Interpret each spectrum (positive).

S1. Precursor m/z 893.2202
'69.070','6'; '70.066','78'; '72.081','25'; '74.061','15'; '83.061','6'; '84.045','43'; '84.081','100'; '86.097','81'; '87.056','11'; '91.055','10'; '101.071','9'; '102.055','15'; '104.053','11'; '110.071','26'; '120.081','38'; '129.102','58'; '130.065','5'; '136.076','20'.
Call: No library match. No confident formula. Fragments with one fitting formula: 136.076 C8H10NO+, 130.065 C9H8N+, 129.102 C6H13N2O+, 120.081 C8H10N+, 110.071 C5H8N3+, 102.055 C4H8NO2+, 101.071 C4H9N2O+, 91.055 C7H7+, 87.056 C3H7N2O+, 86.097 C5H12N+, 84.081 C5H10N+, 84.045 C4H6NO+, 83.061 C4H7N2+, 74.061 C3H8NO+, 72.081 C4H10N+, 70.066 C4H8N+, 69.070 C5H9+. It comes off at 2.8 min.

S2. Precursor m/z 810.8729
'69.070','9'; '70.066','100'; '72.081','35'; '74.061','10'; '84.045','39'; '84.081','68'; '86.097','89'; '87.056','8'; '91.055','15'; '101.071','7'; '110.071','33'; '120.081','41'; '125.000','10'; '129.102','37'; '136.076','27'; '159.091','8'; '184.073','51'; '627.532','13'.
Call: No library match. No confident formula. Fragments with one fitting formula: 136.076 C8H10NO+, 129.102 C6H13N2O+, 120.081 C8H10N+, 110.071 C5H8N3+, 101.071 C4H9N2O+, 91.055 C7H7+, 87.056 C3H7N2O+, 86.097 C5H12N+, 84.081 C5H10N+, 84.045 C4H6NO+, 74.061 C3H8NO+, 72.081 C4H10N+, 70.066 C4H8N+, 69.070 C5H9+. It comes off at 2.8 min.

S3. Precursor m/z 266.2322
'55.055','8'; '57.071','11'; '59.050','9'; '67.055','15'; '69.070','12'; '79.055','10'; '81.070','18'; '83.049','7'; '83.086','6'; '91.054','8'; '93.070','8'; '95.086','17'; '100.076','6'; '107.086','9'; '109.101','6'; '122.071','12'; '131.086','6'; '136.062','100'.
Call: Tentative composition C13H32NO4+. Another ion of the same compound would help confirm this. It comes off at 2.8 min.

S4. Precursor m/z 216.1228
'61.011','16'; '67.055','11' "C5H7+"; '70.066','17' "C4H8N+"; '72.081','14' "C4H10N+"; '79.021','15'; '81.034','10' "C5H5O+"; '84.081','18' "C5H10N+"; '95.016','11'; '126.091','22' "C7H12NO+ (C3H6O3 lost)"; '128.071','11' "C6H10NO2+ (C4H8O2 lost)"; '133.930','11'; '151.941','18'; '170.118','13' "C9H16NO2+ (CH2O2 lost)"; '191.146','13'; '198.112','31' "C10H16NO3+ (H2O lost)"; '200.128','47'; '214.252','15'; '216.123','100' "C10H18NO4+ (precursor)".
Call: Ion formula C10H18NO4+; adduct and structure open. It comes off at 2.8 min.

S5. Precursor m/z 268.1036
'55.055','7' "C4H7+"; '57.071','12' "C4H9+"; '67.055','10' "C5H7+"; '69.071','8' "C5H9+"; '71.086','7' "C5H11+"; '79.055','8' "C6H7+"; '81.070','15' "C6H9+"; '83.086','7' "C6H11+"; '91.055','6' "C7H7+"; '93.070','9' "C7H9+"; '95.086','14' "C7H11+"; '107.085','6'; '109.102','7'; '121.101','4'; '136.062','100' "C5H6N5+"; '137.065','5'; '251.200','7'; '268.102','11' "C10H14N5O4+ (precursor)".
Call: Likely Adenosine, Nc1ncnc2c1ncn2C1OC(CO)C(O)C1O or a close isomer (C10H13N5O4, [M+H]+). Likely class: Purine nucleosides. It comes off at 2.9 min.
Candidates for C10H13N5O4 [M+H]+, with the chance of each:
  0.37 Adenosine, Nc1ncnc2c1ncn2C1OC(CO)C(O)C1O
  0.63 other

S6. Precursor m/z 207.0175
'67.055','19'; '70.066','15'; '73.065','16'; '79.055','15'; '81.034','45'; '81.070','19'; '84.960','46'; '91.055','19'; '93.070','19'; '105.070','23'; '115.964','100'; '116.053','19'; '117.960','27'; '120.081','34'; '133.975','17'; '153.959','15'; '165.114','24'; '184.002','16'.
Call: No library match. No confident formula. Fragments with one fitting formula: 70.066 C4H8N+. It comes off at 2.9 min.

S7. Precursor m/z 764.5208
'55.055','11' "C4H7+"; '57.071','28' "C4H9+"; '67.055','33' "C5H7+"; '71.086','19' "C5H11+"; '79.055','26' "C6H7+"; '81.070','27' "C6H9+"; '86.097','31' "C5H12N+"; '91.055','38' "C7H7+"; '93.070','19' "C7H9+"; '95.086','25' "C7H11+"; '105.070','15' "C8H9+"; '117.070','12' "C9H9+"; '125.000','21' "C2H6O4P+"; '131.085','12' "C10H11+"; '184.073','100' "C5H15NO4P+"; '623.502','80'; '624.506','30'; '625.514','17'.
Call: Tentative composition C43H75NO8P+. Likely class: Glycerophospholipids. It comes off at 3.0 min.

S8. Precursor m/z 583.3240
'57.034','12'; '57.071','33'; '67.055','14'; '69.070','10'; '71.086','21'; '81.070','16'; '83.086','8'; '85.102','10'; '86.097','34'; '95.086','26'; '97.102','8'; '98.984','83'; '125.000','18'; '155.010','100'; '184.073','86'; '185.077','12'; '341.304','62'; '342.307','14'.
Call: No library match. No confident formula. Fragments with one fitting formula: 97.102 C7H13+, 95.086 C7H11+, 86.097 C5H12N+, 85.102 C6H13+, 83.086 C6H11+, 81.070 C6H9+, 71.086 C5H11+, 69.070 C5H9+, 67.055 C5H7+, 57.071 C4H9+, 57.034 C3H5O+. It comes off at 3.0 min.

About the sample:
Acquired on: Q Exactive Plus
Study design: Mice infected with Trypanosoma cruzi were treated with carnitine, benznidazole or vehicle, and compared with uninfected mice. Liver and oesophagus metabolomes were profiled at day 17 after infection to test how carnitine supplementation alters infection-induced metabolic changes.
Run details: run type: pooled QC; method: C8 column, positive mode, Q Exactive Plus
Project: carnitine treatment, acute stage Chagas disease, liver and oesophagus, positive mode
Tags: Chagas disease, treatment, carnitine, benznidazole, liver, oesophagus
